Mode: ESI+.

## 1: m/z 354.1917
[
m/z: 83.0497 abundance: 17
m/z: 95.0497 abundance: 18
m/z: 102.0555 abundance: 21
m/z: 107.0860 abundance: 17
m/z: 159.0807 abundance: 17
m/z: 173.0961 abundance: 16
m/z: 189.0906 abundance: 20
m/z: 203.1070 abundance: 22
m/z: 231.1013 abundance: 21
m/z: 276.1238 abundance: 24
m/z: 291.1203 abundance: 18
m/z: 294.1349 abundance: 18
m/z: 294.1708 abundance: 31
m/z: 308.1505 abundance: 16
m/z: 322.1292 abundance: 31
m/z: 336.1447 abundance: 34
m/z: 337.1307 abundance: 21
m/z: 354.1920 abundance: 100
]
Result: Probably not a sample metabolite as such: calcium adduct ion, CaC12H32N3O6+. Estimated probability 0.63. Retention time: 4.8 min.

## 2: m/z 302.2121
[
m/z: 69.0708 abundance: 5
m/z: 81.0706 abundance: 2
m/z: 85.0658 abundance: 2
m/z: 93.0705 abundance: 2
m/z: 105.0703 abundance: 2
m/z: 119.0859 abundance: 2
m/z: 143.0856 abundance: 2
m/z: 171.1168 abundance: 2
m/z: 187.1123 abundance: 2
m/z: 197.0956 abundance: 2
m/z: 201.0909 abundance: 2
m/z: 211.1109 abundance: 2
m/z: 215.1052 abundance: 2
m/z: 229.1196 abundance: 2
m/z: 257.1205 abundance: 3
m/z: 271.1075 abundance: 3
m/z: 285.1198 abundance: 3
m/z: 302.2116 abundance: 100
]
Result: Best ion formula, uncertain: C19H28NO2+. Another ion of the same compound would help confirm this. Estimated probability 0.71. Retention time: 4.8 min.
Assigned peaks: m/z 302.2116 C19H28NO2+ precursor; m/z 201.0909 C13H13O2+ (loss of C6H15N); m/z 187.1123 C13H15O+ (loss of C6H13NO); m/z 171.1168 C13H15+ (loss of C6H13NO2); m/z 143.0856 C11H11+ (loss of C8H17NO2); m/z 119.0859 C9H11+ (loss of C10H17NO2); m/z 105.0703 C8H9+ (loss of C11H19NO2); m/z 93.0705 C7H9+; m/z 85.0658 C5H9O+; m/z 81.0706 C6H9+; m/z 69.0708 C5H9+

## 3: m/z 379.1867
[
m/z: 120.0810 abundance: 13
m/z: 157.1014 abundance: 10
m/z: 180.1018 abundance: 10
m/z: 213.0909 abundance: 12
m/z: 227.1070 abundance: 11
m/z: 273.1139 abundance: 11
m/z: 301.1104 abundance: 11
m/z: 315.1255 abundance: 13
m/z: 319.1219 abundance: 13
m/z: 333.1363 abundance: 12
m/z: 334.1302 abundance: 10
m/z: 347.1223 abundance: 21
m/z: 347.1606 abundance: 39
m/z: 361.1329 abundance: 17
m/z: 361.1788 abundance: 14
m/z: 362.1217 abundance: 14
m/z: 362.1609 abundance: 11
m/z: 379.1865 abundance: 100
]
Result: Best ion formula, uncertain: C19H27N2O6+. Another ion of the same compound would help confirm this. Estimated probability 0.84. Retention time: 4.8 min.
Assigned peaks: m/z 379.1865 C19H27N2O6+ precursor; m/z 362.1609 C19H24NO6+ (loss of NH3); m/z 347.1606 C18H23N2O5+ (loss of CH4O); m/z 334.1302 C17H20NO6+ (loss of C2H7N); m/z 273.1139 C16H17O4+ (loss of C3H10N2O2); m/z 227.1070 C15H15O2+ (loss of C4H12N2O4); m/z 213.0909 C14H13O2+ (loss of C5H14N2O4); m/z 180.1018 C10H14NO2+ (loss of C9H13NO4); m/z 157.1014 C12H13+; m/z 120.0810 C8H10N+

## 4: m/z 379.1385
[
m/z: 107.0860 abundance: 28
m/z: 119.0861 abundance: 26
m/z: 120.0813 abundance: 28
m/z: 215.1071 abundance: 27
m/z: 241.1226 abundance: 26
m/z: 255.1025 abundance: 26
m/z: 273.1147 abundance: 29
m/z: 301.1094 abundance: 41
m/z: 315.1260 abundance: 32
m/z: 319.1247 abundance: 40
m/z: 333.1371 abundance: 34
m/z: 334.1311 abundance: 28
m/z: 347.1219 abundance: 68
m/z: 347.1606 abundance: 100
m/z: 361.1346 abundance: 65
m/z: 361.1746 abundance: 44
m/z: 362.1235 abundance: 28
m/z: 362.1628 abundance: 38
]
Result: Small ions: 120.0813 C8H10N+, 119.0861 C9H11+, 107.0860 C8H11+. Retention time: 4.8 min.

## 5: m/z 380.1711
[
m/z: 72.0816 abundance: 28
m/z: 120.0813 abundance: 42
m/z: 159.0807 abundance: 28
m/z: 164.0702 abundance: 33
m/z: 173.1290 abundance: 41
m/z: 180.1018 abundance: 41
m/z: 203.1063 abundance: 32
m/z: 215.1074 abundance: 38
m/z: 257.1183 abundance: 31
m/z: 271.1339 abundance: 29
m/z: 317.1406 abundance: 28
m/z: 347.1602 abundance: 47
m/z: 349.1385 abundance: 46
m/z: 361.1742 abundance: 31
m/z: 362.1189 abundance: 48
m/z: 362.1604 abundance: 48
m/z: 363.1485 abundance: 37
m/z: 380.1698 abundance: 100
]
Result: Best ion formula, uncertain: C19H26NO7+. Estimated probability 0.55. Retention time: 4.8 min.
Assigned peaks: m/z 380.1698 C19H26NO7+ precursor; m/z 362.1604 C19H24NO6+ (loss of H2O); m/z 317.1406 C18H21O5+ (loss of CH5NO2); m/z 271.1339 C17H19O3+ (loss of C2H7NO4); m/z 257.1183 C16H17O3+ (loss of C3H9NO4); m/z 215.1074 C14H15O2+ (loss of C5H11NO5); m/z 180.1018 C10H14NO2+; m/z 164.0702 C9H10NO2+; m/z 159.0807 C11H11O+

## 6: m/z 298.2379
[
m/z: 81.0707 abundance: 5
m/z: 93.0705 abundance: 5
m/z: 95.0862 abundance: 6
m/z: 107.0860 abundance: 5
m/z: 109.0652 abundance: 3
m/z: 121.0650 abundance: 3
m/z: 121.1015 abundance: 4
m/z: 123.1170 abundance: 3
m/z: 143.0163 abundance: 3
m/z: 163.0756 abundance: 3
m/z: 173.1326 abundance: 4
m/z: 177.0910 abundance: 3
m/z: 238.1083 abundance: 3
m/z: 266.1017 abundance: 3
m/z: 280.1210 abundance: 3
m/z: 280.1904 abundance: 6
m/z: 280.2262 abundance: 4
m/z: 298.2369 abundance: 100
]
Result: Best ion formula, uncertain: C17H32NO3+. Estimated probability 0.84. Retention time: 4.8 min.
Assigned peaks: m/z 298.2369 C17H32NO3+ precursor; m/z 163.0756 C10H11O2+ (loss of C7H21NO); m/z 123.1170 C9H15+ (loss of C8H17NO3); m/z 121.0650 C8H9O+ (loss of C9H23NO2); m/z 109.0652 C7H9O+ (loss of C10H23NO2); m/z 107.0860 C8H11+ (loss of C9H21NO3); m/z 95.0862 C7H11+; m/z 93.0705 C7H9+; m/z 81.0707 C6H9+

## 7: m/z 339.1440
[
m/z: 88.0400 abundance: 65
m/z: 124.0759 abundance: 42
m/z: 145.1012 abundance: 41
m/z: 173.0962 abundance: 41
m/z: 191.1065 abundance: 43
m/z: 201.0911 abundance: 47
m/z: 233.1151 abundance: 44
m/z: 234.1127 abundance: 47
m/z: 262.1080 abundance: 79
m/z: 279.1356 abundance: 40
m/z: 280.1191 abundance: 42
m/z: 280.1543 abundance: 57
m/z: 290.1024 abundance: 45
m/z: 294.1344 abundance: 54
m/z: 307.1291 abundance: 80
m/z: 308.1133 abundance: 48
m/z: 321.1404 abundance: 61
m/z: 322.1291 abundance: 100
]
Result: Best ion formula, uncertain: C17H23O7+. Retention time: 4.8 min.

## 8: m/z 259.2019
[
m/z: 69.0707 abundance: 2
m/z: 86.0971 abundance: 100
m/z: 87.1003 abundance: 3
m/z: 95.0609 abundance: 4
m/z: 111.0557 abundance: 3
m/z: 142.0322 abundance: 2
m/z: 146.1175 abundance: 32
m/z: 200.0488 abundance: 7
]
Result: [M+H]+ of C13H26N2O3; a weak lead is Leu-leu-ome, COC(=O)C(CC(C)C)NC(=O)C(N)CC(C)C or something close to it. Estimated probability 0.51. Retention time: 4.9 min.
Chance of each structure for C13H26N2O3 [M+H]+: Leu-leu-ome, COC(=O)C(CC(C)C)NC(=O)C(N)CC(C)C (0.51); something else (0.49)
Assigned peaks: m/z 146.1175 C7H16NO2+ (loss of C6H11NO); m/z 86.0971 C5H12N+ (loss of C8H15NO3)

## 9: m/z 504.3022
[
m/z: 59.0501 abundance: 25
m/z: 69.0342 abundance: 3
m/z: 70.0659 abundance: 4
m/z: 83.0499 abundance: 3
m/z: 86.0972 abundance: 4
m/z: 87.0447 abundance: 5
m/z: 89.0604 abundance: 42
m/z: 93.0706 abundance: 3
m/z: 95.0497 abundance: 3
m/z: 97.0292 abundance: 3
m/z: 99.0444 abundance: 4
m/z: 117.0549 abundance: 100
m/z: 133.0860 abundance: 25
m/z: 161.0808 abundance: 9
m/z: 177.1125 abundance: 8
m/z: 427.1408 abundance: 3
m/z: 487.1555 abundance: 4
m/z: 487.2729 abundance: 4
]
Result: Likely COC(=O)COCCOCCOCCOCCOCCOCCOCCOCCOCCO (C21H42O12, [M+NH4]+). Estimated probability 0.75. Retention time: 4.9 min.
Chance of each structure for C21H42O12 [M+NH4]+: COC(=O)COCCOCCOCCOCCOCCOCCOCCOCCOCCO (0.75); something else (0.25)
Assigned peaks: m/z 177.1125 C8H17O4+ (*CCOCCOCCOCCO); m/z 161.0808 C7H13O4+; m/z 117.0549 C5H9O3+; m/z 89.0604 C4H9O2+ (*CCOCCO); m/z 87.0447 C4H7O2+; m/z 59.0501 C3H7O+

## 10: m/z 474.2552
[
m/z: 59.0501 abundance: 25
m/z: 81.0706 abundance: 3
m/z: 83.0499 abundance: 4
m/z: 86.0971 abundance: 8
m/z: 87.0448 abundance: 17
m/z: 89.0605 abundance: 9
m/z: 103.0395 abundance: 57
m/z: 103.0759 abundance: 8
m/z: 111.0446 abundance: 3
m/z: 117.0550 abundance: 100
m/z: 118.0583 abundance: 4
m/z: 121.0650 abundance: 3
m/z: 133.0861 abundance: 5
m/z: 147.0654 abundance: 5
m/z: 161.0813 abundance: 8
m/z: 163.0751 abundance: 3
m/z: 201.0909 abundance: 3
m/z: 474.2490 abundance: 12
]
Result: [M+NH4]+ of C19H36O12; best candidate, uncertain: COC(=O)COCCOCCOCCOCCOCCOCCOCCOCC(=O)O. Class: Carboxylic acids and derivatives. Estimated probability 0.69. Retention time: 4.9 min.
Chance of each structure for C19H36O12 [M+NH4]+: COC(=O)COCCOCCOCCOCCOCCOCCOCCOCC(=O)O (0.69); something else (0.31)
Assigned peaks: m/z 161.0813 C7H13O4+; m/z 147.0654 C6H11O4+; m/z 117.0550 C5H9O3+; m/z 103.0759 C5H11O2+; m/z 103.0395 C4H7O3+; m/z 89.0605 C4H9O2+; m/z 87.0448 C4H7O2+; m/z 59.0501 C3H7O+

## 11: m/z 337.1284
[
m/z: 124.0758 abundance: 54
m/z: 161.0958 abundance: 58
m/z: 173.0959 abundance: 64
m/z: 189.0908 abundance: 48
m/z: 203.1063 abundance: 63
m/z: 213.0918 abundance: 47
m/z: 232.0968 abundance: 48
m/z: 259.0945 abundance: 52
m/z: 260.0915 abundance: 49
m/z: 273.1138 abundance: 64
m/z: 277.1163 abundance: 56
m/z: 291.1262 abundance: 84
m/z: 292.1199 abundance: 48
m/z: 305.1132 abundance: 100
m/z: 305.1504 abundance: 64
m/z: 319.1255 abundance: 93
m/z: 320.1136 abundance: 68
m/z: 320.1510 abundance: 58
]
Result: Best ion formula, uncertain: C17H21O7+. Retention time: 4.9 min.

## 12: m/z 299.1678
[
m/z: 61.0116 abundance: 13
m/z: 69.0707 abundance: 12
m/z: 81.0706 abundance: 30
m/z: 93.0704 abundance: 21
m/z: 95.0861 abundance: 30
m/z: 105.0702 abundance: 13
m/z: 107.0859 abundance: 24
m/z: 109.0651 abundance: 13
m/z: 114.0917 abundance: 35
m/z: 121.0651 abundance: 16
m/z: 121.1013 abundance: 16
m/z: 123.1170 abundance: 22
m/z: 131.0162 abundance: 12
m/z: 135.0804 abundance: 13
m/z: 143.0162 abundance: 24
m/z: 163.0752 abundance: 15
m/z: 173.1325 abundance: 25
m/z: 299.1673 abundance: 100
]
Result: Small ions: 123.1170 C9H15+, 121.0651 C8H9O+, 114.0917 C6H12NO+, 109.0651 C7H9O+, 107.0859 C8H11+, 105.0702 C8H9+, 95.0861 C7H11+, 93.0704 C7H9+, 81.0706 C6H9+. Retention time: 4.9 min.

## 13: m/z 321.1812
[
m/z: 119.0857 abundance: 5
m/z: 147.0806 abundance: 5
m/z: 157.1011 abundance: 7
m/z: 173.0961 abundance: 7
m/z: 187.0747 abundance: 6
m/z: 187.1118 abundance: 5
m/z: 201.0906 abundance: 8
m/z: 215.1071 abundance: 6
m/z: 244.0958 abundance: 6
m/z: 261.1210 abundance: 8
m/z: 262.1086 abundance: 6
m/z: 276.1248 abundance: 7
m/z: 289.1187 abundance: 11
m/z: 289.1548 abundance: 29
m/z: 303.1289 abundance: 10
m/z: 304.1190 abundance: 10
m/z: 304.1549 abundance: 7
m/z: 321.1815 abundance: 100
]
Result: Best ion formula, uncertain: C17H25N2O4+. A better scan would help confirm this. Estimated probability 0.72. Retention time: 4.9 min.
Assigned peaks: m/z 321.1815 C17H25N2O4+ precursor; m/z 304.1549 C17H22NO4+ (loss of NH3); m/z 289.1548 C16H21N2O3+ (loss of CH4O); m/z 276.1248 C15H18NO4+ (loss of C2H7N); m/z 262.1086 C14H16NO4+ (loss of C3H9N); m/z 215.1071 C14H15O2+ (loss of C3H10N2O2); m/z 187.1118 C13H15O+ (loss of C4H10N2O3); m/z 173.0961 C12H13O+ (loss of C5H12N2O3); m/z 157.1011 C12H13+ (loss of C5H12N2O4); m/z 147.0806 C10H11O+ (loss of C7H14N2O3); m/z 119.0857 C9H11+

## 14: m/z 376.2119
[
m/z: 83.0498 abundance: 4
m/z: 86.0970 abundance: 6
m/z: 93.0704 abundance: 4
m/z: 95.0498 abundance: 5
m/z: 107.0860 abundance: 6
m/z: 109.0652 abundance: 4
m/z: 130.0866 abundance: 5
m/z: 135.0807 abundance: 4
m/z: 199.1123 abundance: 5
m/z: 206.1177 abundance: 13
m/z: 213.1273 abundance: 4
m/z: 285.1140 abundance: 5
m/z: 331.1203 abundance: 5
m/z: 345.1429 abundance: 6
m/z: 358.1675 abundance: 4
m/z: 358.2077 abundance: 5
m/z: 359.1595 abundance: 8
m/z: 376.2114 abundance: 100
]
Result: Best ion formula, uncertain: C21H30NO5+. Estimated probability 0.84. Retention time: 4.9 min.
Assigned peaks: m/z 376.2114 C21H30NO5+ precursor; m/z 213.1273 C15H17O+ (loss of C6H13NO4); m/z 206.1177 C12H16NO2+ (loss of C9H14O3); m/z 199.1123 C14H15O+ (loss of C7H15NO4); m/z 135.0807 C9H11O+; m/z 130.0866 C6H12NO2+; m/z 109.0652 C7H9O+; m/z 107.0860 C8H11+; m/z 95.0498 C6H7O+; m/z 93.0704 C7H9+; m/z 86.0970 C5H12N+; m/z 83.0498 C5H7O+

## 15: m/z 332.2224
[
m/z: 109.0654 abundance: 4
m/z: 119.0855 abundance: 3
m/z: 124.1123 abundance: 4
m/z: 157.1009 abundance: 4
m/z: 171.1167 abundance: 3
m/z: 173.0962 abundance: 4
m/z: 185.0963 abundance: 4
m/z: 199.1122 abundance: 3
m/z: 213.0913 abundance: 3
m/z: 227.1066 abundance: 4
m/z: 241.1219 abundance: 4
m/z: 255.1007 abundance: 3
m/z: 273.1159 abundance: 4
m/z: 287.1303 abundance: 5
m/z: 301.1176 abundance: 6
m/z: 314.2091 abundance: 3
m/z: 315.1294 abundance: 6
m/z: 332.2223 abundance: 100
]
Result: Best ion formula, uncertain: C20H30NO3+. Estimated probability 0.84. Retention time: 4.9 min.
Assigned peaks: m/z 332.2223 C20H30NO3+ precursor; m/z 199.1122 C14H15O+ (loss of C6H15NO2); m/z 185.0963 C13H13O+ (loss of C7H17NO2); m/z 173.0962 C12H13O+ (loss of C8H17NO2); m/z 171.1167 C13H15+ (loss of C7H15NO3); m/z 157.1009 C12H13+ (loss of C8H17NO3); m/z 119.0855 C9H11+; m/z 109.0654 C7H9O+

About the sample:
Listed for the study as a whole: Synechococcus, environmental samples
MS platform: Q Exactive
Material: marine DOM
Method: Neg mode, MS1
Dataset: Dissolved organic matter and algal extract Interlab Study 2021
